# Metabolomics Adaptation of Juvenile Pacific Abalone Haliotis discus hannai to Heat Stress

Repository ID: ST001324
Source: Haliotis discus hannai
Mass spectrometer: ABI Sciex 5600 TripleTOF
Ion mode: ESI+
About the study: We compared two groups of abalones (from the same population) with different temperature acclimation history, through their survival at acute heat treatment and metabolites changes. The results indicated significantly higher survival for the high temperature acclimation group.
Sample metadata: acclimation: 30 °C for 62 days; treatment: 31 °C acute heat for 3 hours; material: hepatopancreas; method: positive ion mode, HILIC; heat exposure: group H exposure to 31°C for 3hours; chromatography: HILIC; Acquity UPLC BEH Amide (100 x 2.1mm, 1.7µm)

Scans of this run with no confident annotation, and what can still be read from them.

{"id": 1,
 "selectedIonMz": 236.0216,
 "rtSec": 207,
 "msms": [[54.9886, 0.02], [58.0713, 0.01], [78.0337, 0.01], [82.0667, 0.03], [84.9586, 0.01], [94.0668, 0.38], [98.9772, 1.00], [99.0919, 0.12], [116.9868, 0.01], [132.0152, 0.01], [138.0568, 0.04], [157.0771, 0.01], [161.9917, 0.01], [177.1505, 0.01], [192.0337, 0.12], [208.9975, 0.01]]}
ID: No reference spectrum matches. Formula candidates: C7H10NO6S+ 0.78. Top candidate: [M+H]+ of C7H9NO6S. If C7H10NO6S+: fragments: 192.0337 C6H10NO4S+, 138.0568 C7H8NO2+, 94.0668 C6H8N+. Neutral losses: CO2 to 192.0337.

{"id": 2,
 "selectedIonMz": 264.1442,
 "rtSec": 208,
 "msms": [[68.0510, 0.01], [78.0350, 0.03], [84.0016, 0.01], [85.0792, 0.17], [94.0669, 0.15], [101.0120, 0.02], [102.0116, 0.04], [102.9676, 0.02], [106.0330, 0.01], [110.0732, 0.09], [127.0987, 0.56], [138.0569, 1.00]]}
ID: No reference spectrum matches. Formula candidates: C11H22NO6+ 0.56. Top candidate: [M+H]+ of C11H21NO6. If C11H22NO6+: main product ions: 138.0569 C7H8NO2+, 94.0669 C6H8N+.

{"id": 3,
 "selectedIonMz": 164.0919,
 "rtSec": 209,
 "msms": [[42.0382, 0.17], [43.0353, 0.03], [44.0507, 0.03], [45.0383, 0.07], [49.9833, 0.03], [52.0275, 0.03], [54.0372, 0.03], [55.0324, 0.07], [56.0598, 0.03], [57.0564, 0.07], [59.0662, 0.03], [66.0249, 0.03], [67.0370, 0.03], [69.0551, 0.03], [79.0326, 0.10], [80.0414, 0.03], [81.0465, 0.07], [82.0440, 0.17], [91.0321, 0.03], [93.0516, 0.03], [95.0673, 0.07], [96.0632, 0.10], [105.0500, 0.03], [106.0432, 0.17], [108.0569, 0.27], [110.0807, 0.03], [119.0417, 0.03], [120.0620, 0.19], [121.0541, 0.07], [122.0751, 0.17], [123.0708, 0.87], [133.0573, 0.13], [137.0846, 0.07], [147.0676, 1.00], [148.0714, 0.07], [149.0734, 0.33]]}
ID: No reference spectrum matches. No formula scored well. Neutral losses: NH3 to 147.0676. By mass alone: 81.0465 C4H5N2+.

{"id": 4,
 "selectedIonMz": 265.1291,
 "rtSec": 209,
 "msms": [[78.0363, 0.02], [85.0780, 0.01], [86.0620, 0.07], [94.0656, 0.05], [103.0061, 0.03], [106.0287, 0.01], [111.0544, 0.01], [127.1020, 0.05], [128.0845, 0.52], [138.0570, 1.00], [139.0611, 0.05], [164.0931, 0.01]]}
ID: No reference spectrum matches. Formula candidates: C12H17N4O3+ 0.87. If C12H17N4O3+: fragments: 138.0570 C7H8NO2+, 94.0656 C6H8N+, 86.0620 C4H8NO+.

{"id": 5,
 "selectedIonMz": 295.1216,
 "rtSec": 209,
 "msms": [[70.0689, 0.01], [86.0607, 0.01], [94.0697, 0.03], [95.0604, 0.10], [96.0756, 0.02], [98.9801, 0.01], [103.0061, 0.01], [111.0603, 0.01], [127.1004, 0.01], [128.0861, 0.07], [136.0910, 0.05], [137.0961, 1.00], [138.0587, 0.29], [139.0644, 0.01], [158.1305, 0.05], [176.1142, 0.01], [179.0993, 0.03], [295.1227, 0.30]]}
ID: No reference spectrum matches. Formula candidates: C13H19N4O2S+ 0.11.

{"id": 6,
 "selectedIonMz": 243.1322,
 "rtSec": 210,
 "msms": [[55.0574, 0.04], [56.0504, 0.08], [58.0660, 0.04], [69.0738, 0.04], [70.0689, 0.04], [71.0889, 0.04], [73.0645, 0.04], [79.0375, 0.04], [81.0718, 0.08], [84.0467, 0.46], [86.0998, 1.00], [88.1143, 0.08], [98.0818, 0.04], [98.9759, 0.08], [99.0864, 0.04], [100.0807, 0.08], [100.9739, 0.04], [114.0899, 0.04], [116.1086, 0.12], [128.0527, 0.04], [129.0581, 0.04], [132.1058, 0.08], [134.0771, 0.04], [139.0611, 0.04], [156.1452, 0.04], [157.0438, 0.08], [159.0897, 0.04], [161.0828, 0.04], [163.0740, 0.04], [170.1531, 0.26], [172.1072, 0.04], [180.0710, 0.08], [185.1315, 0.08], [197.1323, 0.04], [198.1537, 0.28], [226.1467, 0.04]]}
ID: Ion formula probably C11H19N2O4+. This spectrum alone may not be enough to confirm it. Some main peaks are unassigned, so the spectrum may be mixed.

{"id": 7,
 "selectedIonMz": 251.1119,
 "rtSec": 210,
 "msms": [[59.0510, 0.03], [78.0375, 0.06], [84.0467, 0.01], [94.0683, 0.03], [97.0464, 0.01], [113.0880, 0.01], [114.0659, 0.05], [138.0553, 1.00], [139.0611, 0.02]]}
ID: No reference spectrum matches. Formula candidates: C11H15N4O3+ 0.12. By mass alone: 114.0659 C4H8N3O+.

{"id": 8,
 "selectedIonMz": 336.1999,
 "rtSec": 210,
 "msms": [[43.0224, 0.05], [70.0677, 0.16], [89.0666, 0.05], [94.0683, 0.05], [95.0618, 0.05, "C5H7N2+"], [98.9773, 0.11], [100.1144, 0.27, "C6H14N+"], [102.0570, 0.05, "C4H8NO2+"], [103.0546, 0.05, "C8H7+"], [112.0890, 0.16], [115.0888, 0.05, "C5H11N2O+"], [120.0820, 1.00, "C8H10N+"], [128.1084, 0.05, "C7H14NO+"], [130.0850, 0.22], [138.0553, 0.16, "C7H8NO2+"], [139.0478, 0.05], [147.1170, 0.05, "C11H15+"], [157.0192, 0.05], [172.1109, 0.22], [189.1356, 0.11, "C7H17N4O2+"], [190.1012, 0.16], [199.0845, 0.11, "C7H11N4O3+"], [209.1665, 0.27, "C12H21N2O+"], [212.1115, 0.05], [213.1339, 0.05], [215.0564, 0.05], [223.0782, 0.11], [227.1728, 0.11], [242.1228, 0.05], [245.1475, 0.11], [259.1075, 0.05], [276.1633, 0.05], [287.1623, 0.11], [292.1440, 0.05, "C13H18N5O3+ (C3H8 lost)"], [318.1886, 0.05], [319.1745, 0.11]]}
ID: Ion formula probably C16H26N5O3+. (p = 0.65)

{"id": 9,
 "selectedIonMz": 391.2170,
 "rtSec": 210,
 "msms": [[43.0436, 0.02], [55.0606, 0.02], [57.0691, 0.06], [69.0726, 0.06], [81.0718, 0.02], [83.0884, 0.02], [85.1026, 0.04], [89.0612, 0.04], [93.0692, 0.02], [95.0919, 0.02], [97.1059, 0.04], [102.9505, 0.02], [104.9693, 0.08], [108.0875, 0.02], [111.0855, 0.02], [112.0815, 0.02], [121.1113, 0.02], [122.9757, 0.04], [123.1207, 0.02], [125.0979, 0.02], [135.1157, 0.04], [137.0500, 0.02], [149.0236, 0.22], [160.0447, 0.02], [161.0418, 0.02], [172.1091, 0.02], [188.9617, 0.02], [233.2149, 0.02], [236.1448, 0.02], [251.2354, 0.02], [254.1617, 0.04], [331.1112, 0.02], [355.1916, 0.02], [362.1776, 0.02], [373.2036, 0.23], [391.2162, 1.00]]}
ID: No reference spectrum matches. No formula scored well. By mass alone: 89.0612 C4H9O2+, 85.1026 C6H13+, 81.0718 C6H9+, 57.0691 C4H9+. Possible markers: 89.0612 (polyethylene glycol unit).

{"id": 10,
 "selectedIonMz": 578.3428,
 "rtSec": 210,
 "msms": [[95.0837, 0.02], [97.1059, 0.01], [137.1323, 0.01], [205.1940, 0.01], [301.2790, 0.01], [319.3051, 0.02], [393.3315, 1.00], [401.0948, 0.01], [406.3352, 0.02], [435.3343, 0.02], [453.3373, 0.24, "C23H50O6P+"], [503.1570, 0.01], [547.1559, 0.06]]}
ID: Ion formula probably C28H53NO9P+. This scan alone may not settle the call. (p = 0.73)

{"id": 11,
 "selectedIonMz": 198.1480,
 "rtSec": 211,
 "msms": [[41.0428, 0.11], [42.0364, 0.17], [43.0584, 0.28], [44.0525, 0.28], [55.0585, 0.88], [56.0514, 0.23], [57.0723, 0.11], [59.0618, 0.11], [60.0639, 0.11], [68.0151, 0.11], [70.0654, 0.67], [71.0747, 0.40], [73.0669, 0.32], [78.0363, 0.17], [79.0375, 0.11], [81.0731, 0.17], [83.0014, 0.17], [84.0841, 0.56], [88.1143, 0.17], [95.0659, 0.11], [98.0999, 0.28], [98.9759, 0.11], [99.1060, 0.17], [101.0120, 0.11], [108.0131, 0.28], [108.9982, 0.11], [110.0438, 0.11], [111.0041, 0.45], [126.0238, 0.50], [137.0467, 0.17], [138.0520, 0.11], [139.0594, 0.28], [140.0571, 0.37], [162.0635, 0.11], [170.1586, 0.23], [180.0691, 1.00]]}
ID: Ion formula probably C11H20NO2+. Some main peaks are unassigned, so the spectrum may be mixed.

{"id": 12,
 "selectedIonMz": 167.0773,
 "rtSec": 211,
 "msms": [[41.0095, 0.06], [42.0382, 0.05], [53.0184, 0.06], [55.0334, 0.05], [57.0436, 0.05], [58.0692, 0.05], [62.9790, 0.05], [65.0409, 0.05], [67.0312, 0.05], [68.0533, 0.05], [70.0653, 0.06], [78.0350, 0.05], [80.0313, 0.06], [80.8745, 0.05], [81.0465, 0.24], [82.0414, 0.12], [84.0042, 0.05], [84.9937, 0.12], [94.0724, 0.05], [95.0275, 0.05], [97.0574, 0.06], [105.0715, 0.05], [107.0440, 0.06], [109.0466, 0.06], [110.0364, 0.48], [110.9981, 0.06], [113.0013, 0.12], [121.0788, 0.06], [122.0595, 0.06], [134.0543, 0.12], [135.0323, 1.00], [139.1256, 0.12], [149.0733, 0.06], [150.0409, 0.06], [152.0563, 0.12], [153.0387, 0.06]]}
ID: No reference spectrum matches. No formula scored well. By mass alone: 105.0715 C8H9+, 57.0436 C2H5N2+.

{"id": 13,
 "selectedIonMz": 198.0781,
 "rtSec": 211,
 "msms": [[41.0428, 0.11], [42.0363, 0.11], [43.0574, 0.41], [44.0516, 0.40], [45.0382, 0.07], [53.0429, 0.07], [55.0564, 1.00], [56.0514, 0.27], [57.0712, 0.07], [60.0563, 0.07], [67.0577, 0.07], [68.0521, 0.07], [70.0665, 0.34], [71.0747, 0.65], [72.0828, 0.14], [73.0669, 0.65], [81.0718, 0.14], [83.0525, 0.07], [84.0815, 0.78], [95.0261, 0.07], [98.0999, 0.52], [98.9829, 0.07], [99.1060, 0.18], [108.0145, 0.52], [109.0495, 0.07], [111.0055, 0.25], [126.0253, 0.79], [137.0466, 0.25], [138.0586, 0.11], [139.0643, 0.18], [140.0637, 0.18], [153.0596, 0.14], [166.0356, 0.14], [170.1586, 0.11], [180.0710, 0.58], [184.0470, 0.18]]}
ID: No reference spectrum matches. No formula scored well. Neutral losses: CH3NO to 153.0596, C2H4O2 to 138.0586. By mass alone: 84.0815 C5H10N+, 81.0718 C6H9+, 73.0669 C4H9O+, 72.0828 C4H10N+, 70.0665 C4H8N+, 57.0712 C4H9+, 56.0514 C3H6N+. Possible markers: 84.0815 (lysine or pipecolate immonium), 70.0665 (proline immonium).

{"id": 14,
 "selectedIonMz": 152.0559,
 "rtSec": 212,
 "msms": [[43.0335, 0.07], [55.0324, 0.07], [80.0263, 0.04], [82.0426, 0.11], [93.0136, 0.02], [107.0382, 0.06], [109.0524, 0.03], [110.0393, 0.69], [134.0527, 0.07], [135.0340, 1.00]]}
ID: Composition C5H6N5O+; not identified further. This scan alone may not settle the call. Some main peaks are unassigned, so the spectrum may be mixed.

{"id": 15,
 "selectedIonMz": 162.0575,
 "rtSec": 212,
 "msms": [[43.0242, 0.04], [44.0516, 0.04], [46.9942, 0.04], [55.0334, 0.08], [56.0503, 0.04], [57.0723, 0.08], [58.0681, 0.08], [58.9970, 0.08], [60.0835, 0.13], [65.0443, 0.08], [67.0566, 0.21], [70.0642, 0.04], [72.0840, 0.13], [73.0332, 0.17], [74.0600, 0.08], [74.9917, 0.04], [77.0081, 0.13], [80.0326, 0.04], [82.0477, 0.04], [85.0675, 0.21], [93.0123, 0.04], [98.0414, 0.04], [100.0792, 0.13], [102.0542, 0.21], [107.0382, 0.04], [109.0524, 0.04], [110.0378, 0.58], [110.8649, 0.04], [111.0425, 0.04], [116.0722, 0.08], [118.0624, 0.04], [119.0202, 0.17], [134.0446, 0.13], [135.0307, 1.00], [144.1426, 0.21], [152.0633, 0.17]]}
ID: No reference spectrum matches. No formula scored well. By mass alone: 74.0600 C3H8NO+.

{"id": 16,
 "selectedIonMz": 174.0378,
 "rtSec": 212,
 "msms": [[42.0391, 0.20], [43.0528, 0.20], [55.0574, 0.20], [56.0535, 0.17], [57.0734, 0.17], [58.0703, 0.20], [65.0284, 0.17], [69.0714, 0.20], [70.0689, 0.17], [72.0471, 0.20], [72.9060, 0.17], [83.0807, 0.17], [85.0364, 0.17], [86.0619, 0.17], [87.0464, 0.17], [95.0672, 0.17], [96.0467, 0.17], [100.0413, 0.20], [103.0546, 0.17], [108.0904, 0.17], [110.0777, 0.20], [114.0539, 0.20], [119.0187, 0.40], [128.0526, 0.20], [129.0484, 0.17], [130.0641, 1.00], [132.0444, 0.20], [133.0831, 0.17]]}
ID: Composition C5H5N5NaO+; not identified further. This ion alone may not settle the call. Some main peaks are unassigned, so the spectrum may be mixed.
